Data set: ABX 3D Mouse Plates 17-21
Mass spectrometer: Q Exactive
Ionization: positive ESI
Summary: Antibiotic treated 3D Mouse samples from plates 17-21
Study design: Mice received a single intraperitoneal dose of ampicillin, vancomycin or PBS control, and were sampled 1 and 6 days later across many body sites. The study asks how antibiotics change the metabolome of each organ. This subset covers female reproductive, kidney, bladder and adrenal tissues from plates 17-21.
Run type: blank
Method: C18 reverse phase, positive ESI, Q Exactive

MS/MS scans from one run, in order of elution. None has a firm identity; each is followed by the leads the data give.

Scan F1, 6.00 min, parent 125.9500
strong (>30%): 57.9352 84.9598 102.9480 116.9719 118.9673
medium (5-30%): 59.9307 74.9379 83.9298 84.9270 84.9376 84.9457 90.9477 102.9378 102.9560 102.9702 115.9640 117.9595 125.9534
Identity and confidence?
Reads as inorganic or metal-containing ion.

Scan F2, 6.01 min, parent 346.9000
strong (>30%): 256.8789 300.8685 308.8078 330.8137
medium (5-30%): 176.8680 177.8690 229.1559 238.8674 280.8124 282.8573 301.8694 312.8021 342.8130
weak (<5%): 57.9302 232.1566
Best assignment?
Reads as inorganic or metal-containing ion.

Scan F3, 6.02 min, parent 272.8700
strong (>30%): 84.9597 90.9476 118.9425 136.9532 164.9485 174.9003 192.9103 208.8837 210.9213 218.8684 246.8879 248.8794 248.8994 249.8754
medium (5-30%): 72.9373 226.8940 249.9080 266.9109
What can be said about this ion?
Reads as inorganic or metal-containing ion.

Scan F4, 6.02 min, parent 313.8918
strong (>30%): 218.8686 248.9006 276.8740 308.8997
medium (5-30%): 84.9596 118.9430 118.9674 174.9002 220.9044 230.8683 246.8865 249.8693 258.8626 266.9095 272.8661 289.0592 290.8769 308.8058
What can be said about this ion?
Reads as inorganic or metal-containing ion.

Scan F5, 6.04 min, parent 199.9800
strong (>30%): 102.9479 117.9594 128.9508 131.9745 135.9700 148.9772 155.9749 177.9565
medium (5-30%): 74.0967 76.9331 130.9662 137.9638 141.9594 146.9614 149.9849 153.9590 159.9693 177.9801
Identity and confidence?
Reads as inorganic or metal-containing ion.

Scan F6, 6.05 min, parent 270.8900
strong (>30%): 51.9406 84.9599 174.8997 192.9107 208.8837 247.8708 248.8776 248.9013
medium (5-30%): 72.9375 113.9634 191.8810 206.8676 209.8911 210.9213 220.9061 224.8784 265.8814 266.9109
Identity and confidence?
Reads as inorganic or metal-containing ion.

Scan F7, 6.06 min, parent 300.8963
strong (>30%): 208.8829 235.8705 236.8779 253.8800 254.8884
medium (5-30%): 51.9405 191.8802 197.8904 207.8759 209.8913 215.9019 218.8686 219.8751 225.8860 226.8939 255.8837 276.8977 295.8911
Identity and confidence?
Reads as inorganic or metal-containing ion.

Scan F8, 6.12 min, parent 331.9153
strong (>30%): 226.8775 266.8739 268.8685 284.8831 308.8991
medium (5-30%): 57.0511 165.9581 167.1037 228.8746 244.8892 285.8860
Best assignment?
Reads as inorganic or metal-containing ion.

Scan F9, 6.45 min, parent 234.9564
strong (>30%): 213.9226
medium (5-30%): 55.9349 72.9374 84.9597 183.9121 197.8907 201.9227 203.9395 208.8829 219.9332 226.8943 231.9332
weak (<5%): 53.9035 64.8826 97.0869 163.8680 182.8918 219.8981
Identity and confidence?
Reads as inorganic or metal-containing ion.

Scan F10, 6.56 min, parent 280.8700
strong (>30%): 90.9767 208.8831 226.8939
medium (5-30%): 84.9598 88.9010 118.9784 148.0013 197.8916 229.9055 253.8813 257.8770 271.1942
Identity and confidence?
Reads as inorganic or metal-containing ion.

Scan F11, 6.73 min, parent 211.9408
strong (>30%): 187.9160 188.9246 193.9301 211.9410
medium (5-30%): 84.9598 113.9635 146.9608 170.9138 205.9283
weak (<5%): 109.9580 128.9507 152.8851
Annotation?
Reads as inorganic or metal-containing ion.

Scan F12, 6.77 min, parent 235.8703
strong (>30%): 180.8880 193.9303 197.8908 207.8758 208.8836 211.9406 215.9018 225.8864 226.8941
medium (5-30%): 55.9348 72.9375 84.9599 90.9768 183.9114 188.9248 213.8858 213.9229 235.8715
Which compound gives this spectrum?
Reads as inorganic or metal-containing ion.

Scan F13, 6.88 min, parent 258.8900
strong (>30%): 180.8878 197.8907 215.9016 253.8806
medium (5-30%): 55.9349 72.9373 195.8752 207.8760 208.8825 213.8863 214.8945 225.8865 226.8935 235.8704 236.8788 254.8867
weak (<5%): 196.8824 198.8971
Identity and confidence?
Reads as inorganic or metal-containing ion.

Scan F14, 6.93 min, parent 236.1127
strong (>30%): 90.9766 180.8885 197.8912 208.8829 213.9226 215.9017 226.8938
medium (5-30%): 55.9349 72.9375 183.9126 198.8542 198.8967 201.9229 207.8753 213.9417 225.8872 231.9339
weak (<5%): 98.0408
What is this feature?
Reads as inorganic or metal-containing ion.

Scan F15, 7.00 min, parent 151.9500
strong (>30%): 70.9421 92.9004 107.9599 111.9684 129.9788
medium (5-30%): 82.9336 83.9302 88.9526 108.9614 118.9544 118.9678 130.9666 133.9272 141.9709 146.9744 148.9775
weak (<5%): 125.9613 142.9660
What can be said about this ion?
Reads as inorganic or metal-containing ion.
